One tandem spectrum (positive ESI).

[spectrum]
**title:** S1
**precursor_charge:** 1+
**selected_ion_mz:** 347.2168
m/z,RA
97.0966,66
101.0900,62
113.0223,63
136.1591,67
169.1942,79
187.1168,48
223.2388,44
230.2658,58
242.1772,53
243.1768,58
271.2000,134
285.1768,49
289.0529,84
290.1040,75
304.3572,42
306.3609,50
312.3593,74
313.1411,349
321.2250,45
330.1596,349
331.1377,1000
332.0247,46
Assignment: Low-mass fragments fit 169.1942 C12H25+, 113.0223 C5H5O3+. Observed at 62 s.

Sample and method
Source: Homo sapiens
Instrument: LTQ Orbitrap Velos
Time: 0 h
Treatment: mock infection (control)
Method: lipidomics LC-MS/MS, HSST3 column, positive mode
Material: primary lung fibroblasts
Dataset: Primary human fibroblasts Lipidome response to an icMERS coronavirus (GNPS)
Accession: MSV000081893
